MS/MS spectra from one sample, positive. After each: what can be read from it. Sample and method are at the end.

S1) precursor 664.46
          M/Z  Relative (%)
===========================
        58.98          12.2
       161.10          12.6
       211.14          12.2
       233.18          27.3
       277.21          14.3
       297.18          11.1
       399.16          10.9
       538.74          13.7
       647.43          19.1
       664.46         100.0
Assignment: Ion formula probably C40H64NaO6+. The selected precursor is its M+1 isotope peak. Observed at 5.6 min.

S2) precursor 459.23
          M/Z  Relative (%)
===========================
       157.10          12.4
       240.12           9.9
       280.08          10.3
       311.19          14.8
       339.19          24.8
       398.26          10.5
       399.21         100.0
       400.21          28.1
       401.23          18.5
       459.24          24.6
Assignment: Ion formula probably C24H36NaO7+. Confidence 0.58. Observed at 6.2 min.

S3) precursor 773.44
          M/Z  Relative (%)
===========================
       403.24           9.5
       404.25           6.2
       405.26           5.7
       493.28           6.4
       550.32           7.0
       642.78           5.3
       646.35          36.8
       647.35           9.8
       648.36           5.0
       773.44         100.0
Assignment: Likely formula C42H62N4O8 ([M+Na]+, ion C42H62N4NaO8+). This scan alone may not settle the call. Confidence 0.73. Observed at 7.1 min.
Candidates for C42H62N4O8 [M+Na]+, with the chance of each: C#CCCCC1OC(=O)C(C(C)CC)N(C)C(=O)C2CCCN2C(=O)C(Cc2ccccc2)OC(=O)C(C(C)CC)N(C)C(=O)C(C(C)C)NC(=O)C1C (in silico) (16%); other (84%)

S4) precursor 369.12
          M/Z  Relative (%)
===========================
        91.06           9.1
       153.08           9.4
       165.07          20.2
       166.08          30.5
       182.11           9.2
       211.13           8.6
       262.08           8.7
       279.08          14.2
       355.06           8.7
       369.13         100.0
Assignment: Likely formula C21H21O4P ([M+H]+, ion C21H22O4P+). Observed at 7.1 min.

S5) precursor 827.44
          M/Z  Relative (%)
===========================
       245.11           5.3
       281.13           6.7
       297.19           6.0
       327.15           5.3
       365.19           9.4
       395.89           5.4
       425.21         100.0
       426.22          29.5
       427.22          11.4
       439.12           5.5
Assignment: Ion formula probably C40H68NaO16+. Confidence 0.63. Observed at 7.3 min.

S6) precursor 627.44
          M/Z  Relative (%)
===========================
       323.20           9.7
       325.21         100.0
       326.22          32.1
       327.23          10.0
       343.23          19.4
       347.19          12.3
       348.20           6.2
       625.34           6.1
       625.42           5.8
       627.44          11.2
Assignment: Ion formula C40H60NaO4+; adduct and structure open. This scan alone may not settle the call. Confidence 0.91. Observed at 7.8 min.

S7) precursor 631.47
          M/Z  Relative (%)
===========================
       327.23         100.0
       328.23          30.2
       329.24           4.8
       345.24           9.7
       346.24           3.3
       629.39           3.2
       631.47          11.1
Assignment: Ion formula probably C40H64NaO4+. Confidence 0.72. Observed at 8.2 min.

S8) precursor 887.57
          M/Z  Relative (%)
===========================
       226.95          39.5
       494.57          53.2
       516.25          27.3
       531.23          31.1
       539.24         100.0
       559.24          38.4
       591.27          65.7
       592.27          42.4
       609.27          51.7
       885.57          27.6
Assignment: Ion formula probably C55H75N4O6+. Confidence 0.61. Observed at 11.8 min.
Candidates for C55H74N4O6 [M+H]+, with the chance of each: Bacteriochlorophyll B, CC=C1c2cc3[nH]c4c(c3C)C(=O)C(C(=O)OC)c4c3nc(cc4[nH]c(cc(n2)C1C)c(C(C)=O)c4C)C(C)C3CCC(=O)OCC=C(C)CCCC(C)CCCC(C)CCCC(C)C (19%); C=Cc1c(=CO)c2cc3nc(c4c5nc(cc6[nH]c(cc1[nH]2)c(C)c6CC)=C(C)C5=C(O)C4C(=O)OC)C(CCC(=O)OCC=C(C)CCCC(C)CCCC(C)CCCC(C)C)C3C (4%); other (77%)

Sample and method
Species: Cyanobacteria
Instrument: maXis
Method: maXis instrument
Study: Cyanobacterial collection Plate31
